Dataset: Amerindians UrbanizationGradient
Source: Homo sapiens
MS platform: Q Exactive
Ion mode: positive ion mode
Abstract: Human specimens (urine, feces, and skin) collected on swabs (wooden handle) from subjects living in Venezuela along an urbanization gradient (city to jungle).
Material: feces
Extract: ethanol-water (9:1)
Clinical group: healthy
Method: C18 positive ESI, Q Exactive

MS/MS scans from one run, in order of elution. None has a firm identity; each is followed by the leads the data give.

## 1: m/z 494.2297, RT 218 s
81.070;8 (C6H9+)
124.076;9 (C7H10NO+)
146.060;13 (C9H8NO+)
166.086;8 (C9H12NO2+)
176.071;8 (C10H10NO2+)
180.102;100 (C10H14NO2+)
190.050;9 (C10H8NO3+)
204.066;73 (C11H10NO3+)
245.154;5 (C16H21O2+)
287.164;8 (C18H23O3+)
303.170;26 (C17H23N2O3+)
304.193;5
312.195;9 (C20H26NO2+)
369.145;35 (C20H21N2O5+)
What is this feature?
Ion formula probably C27H32N3O6+.

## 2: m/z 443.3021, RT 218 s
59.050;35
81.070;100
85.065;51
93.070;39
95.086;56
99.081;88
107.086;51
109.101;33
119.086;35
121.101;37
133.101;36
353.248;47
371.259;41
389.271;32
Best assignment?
Precursor loses 3 H2O to 389.271. Fragments with one fitting formula: 133.101 C10H13+, 119.086 C9H11+, 109.101 C8H13+, 107.086 C8H11+, 95.086 C7H11+, 93.070 C7H9+, 81.070 C6H9+, 59.050 C3H7O+.

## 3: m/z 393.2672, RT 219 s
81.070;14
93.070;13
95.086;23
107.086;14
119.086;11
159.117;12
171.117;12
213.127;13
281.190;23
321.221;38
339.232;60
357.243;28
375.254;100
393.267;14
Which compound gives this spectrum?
Fragments with one fitting formula: 171.117 C13H15+, 159.117 C12H15+, 119.086 C9H11+, 107.086 C8H11+, 95.086 C7H11+, 93.070 C7H9+, 81.070 C6H9+.

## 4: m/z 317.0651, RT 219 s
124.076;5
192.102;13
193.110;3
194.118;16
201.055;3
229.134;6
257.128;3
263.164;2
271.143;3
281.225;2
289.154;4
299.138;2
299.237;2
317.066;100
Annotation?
Unknown.

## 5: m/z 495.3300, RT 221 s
81.070;61 (C6H9+)
85.065;23 (C5H9O+)
93.070;27 (C7H9+)
95.086;41 (C7H11+)
99.081;45 (C6H11O+)
107.086;31 (C8H11+)
109.101;28 (C8H13+)
119.086;29 (C9H11+)
121.101;25
133.101;27 (C10H13+)
145.101;22 (C11H13+)
159.117;24 (C12H15+)
180.102;100
204.066;89
What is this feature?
Composition C28H47O7+; not identified further.
Candidates for C28H46O7 [M+H]+, with the chance of each: Pladienolide A, CCC(O)C(C)C1OC1CC(C)C=CC=C(C)C1OC(=O)CC(O)CCC(C)(O)C(O)C=CC1C, p=0.10; CCC(O)C(C)C1OC1CC(C)C=CC=CC1OC(=O)C(C)C(O)CCC(C)(O)C(O)C=CC1C, p=0.07; CCC(O)C(C)C1OC1CC(C)(O)C=CC=C(C)C1OC(=O)CC(O)CCC(C)(O)CC=CC1C, p=0.04; CCC(O)C(C)C1OC1CC(C)C=CC=C(C)C1OC(=O)CC(O)CCC(C)(O)CCC(=O)C1C, p=0.03; not listed, p=0.76

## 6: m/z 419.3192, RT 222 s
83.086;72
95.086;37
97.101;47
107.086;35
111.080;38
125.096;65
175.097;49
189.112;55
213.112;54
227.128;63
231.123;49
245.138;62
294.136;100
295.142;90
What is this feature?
Fragments with one fitting formula: 107.086 C8H11+, 97.101 C7H13+, 95.086 C7H11+, 83.086 C6H11+.

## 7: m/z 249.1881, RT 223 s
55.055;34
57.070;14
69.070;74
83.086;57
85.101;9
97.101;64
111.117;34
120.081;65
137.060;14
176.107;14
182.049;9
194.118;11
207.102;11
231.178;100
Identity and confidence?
Precursor loses H2O to 231.178. Fragments with one fitting formula: 85.101 C6H13+, 57.070 C4H9+.

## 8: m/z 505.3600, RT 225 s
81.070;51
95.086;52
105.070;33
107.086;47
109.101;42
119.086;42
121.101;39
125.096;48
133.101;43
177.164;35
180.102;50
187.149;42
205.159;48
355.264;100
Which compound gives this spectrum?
Fragments with one fitting formula: 133.101 C10H13+, 119.086 C9H11+, 109.101 C8H13+, 107.086 C8H11+, 105.070 C8H9+, 95.086 C7H11+, 81.070 C6H9+.
